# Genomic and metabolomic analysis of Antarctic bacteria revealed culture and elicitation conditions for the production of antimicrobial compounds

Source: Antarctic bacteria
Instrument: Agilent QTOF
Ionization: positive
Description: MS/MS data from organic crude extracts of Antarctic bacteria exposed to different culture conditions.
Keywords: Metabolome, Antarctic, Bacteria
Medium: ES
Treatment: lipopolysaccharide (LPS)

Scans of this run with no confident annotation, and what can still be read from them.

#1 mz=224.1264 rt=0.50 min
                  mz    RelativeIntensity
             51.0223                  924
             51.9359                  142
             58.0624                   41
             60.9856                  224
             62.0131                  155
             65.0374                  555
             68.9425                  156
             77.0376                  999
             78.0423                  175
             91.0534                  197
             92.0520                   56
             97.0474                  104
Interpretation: Ion formula C12H18NO3+; adduct and structure open. This scan alone may not settle the call. (p = 0.96).
Peaks: 51.0223 C4H3+ | 65.0374 C5H5+ | 77.0376 C6H5+ | 91.0534 C7H7+

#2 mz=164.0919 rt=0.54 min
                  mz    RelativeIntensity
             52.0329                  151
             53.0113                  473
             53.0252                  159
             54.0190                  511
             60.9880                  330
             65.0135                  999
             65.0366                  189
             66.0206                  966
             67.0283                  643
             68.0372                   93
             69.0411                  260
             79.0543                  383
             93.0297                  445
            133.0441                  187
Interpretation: Ion C7H10N5+, likely [M+H]+ of C7H9N5; structure open. This scan alone may not settle the call. (p = 0.92).
Peaks: 65.0135 C3HN2+ | 67.0283 C3H3N2+
Candidates for C7H9N5 [M+H]+, with the chance of each: 6-dimethylaminopurine, CN(C)c1ncnc2nc[nH]c12 (41%) | N,N-dimethylpurin-4-amine, CN(C)C12N=CN=CC1=NC=N2 (4%) | none of these (55%)

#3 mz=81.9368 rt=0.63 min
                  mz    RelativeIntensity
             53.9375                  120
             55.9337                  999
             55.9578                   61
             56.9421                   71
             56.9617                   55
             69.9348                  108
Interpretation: Reads as inorganic or metal-containing ion. (p = 0.80)

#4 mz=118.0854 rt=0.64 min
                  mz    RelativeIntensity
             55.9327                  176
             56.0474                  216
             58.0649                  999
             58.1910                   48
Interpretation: Ion formula C5H12NO2+; adduct and structure open. (p = 0.92).
Peaks: 58.0649 C3H8N+

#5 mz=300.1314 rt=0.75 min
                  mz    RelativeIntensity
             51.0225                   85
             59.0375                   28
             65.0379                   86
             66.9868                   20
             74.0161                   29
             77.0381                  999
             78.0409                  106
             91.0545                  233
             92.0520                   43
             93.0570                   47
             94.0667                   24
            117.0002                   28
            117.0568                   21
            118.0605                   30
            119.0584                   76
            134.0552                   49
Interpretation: Ion C16H18N3O3+, likely [M+H]+ of C16H17N3O3; structure open. (p = 0.77).
Peaks: 51.0225 C4H3+ | 65.0379 C5H5+ | 77.0381 C6H5+ | 91.0545 C7H7+ | 119.0584 C7H7N2+ | 134.0552 C3H8N3O3+

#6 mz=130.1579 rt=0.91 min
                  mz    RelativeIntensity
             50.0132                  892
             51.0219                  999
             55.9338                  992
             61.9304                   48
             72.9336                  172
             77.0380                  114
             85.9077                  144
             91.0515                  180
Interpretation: Tentative composition C8H20N+. This scan alone may not settle the call. Much of the strong signal is not assigned to this ion.

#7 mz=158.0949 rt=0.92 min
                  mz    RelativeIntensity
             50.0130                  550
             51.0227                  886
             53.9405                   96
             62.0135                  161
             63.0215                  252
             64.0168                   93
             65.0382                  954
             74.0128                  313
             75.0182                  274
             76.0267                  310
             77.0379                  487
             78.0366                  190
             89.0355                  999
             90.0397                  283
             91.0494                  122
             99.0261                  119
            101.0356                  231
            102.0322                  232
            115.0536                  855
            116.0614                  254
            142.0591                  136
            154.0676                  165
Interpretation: Losses from the precursor: C4H8 to 102.0322.

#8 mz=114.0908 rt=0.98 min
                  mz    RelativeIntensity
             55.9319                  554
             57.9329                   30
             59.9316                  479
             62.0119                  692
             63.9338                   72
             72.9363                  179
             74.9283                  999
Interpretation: Tentative composition C6H12NO+. This scan alone may not settle the call. Much of the strong signal is not assigned to this ion.

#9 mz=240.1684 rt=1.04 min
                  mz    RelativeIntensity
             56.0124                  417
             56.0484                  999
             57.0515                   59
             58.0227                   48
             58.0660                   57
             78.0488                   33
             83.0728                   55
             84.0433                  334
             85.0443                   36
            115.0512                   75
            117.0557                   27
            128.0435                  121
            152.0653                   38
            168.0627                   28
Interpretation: Tentative composition C12H22N3O2+. This scan alone may not settle the call. (p = 0.63).
Peaks: 56.0124 C2H2NO+ | 56.0484 C3H6N+ | 58.0660 C3H8N+ | 84.0433 C4H6NO+ | 115.0512 C4H7N2O2+ | 128.0435 C4H6N3O2+

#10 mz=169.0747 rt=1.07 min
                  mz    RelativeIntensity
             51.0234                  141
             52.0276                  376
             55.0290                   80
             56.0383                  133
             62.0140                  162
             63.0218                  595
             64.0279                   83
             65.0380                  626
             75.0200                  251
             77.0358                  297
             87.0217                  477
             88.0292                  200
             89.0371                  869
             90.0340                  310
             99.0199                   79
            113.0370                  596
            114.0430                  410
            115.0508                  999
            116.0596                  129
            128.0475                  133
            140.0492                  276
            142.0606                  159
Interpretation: Ion formula C11H9N2+; adduct and structure open. (p = 1.00).
Peaks: 51.0234 C4H3+ | 55.0290 C2H3N2+ | 63.0218 C5H3+ | 65.0380 C5H5+ | 89.0371 C7H5+ | 90.0340 C6H4N+ | 113.0370 C9H5+ | 128.0475 C9H6N+ | 140.0492 C10H6N+

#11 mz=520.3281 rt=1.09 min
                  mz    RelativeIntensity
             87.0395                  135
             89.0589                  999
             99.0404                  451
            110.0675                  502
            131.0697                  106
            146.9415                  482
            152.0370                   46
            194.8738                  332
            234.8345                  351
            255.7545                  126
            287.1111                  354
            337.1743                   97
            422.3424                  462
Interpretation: Ion formula C22H50NO12+; adduct and structure open. This scan alone may not settle the call. Much of the strong signal is not assigned to this ion.

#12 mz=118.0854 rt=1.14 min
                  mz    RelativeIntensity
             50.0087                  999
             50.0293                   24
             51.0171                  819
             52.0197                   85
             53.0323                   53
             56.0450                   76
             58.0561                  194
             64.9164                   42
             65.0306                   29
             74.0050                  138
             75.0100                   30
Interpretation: Ion formula C5H12NO2+; adduct and structure open. This scan alone may not settle the call. Much of the strong signal is not assigned to this ion.

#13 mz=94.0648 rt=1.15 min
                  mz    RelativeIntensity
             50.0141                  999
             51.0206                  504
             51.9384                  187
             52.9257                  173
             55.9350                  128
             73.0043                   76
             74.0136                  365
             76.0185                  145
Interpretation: Ion formula C6H8N+; adduct and structure open. This scan alone may not settle the call. Much of the strong signal is not assigned to this ion.

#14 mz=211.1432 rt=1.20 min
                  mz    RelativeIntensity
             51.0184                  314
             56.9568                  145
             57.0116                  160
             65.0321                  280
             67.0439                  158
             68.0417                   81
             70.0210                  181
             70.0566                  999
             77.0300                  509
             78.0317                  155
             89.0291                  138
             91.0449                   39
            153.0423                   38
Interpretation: Tentative composition C11H19N2O2+. This scan alone may not settle the call. Much of the strong signal is not assigned to this ion.

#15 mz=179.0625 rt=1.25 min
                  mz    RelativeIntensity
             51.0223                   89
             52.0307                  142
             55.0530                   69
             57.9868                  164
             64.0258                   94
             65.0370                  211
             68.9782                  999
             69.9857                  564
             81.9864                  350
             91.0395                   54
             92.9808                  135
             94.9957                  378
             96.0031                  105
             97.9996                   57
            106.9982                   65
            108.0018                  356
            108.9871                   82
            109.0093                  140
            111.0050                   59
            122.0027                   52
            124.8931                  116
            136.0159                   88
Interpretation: [M+H]+ of C9H10N2S; best candidate, uncertain: N,N-dimethyl-1,3-benzothiazol-2-amine, CN(C)c1nc2ccccc2s1. (p = 0.60).
Peaks: 51.0223 C4H3+ | 55.0530 C4H7+ | 65.0370 C5H5+ | 68.9782 C3HS+ | 94.9957 C5H3S+ | 109.0093 C6H5S+
Candidates for C9H10N2S [M+H]+, with the chance of each: N,N-dimethyl-1,3-benzothiazol-2-amine, CN(C)c1nc2ccccc2s1 (60%) | none of these (40%)
